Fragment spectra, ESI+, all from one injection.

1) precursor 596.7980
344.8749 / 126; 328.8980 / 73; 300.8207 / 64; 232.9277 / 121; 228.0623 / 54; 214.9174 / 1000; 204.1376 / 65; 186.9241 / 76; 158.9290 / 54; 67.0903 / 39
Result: Reads as inorganic or metal-containing ion. Observed at 1.1 min.

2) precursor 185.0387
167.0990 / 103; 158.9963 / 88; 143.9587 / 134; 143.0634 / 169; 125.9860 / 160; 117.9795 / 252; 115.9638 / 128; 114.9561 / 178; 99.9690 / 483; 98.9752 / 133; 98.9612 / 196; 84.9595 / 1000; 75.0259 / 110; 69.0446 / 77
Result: By mass alone: 69.0446 C3H5N2+. Observed at 1.3 min.

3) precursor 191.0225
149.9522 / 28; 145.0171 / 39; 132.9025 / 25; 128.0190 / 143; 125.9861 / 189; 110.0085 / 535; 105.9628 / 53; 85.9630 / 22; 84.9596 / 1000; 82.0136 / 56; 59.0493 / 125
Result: Likely calcium adduct ion: CaC5H11O5+. Observed at 1.2 min.

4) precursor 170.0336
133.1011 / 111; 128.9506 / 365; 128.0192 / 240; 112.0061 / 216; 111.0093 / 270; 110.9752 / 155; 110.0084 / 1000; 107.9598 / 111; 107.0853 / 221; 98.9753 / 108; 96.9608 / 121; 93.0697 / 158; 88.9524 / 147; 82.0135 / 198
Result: Not annotated. Observed at 1.3 min.

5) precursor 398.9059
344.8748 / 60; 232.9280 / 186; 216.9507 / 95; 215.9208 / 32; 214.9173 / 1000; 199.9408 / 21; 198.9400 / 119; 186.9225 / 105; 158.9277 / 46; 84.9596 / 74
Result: Reads as inorganic or metal-containing ion. Observed at 1.1 min.

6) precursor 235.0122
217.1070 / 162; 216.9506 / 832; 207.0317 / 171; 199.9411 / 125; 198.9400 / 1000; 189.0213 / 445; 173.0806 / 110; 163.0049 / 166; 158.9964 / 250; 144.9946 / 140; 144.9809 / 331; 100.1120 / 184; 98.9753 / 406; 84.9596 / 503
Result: Not annotated. Observed at 1.2 min.

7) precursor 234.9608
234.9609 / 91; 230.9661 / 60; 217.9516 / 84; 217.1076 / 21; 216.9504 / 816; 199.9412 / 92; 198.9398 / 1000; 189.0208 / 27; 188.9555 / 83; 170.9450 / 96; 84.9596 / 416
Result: Reads as inorganic or metal-containing ion. Observed at 1.1 min.

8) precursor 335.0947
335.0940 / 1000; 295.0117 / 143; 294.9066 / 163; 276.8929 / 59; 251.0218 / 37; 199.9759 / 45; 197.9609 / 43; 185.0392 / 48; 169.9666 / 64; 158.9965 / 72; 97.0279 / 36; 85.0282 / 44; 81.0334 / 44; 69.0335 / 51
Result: The ion is C11H20NaO10+. Another ion of the same compound would help confirm this. Observed at 1.3 min.

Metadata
The study covers: Aspergillaceae sp., Meruliaceae sp.
MS platform: Q Exactive Plus
Material: unwetted wood shavings
Extract: 50/50 methanol/water
Dataset: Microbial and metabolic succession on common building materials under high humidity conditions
Keywords: metabolomics, built environment, wood
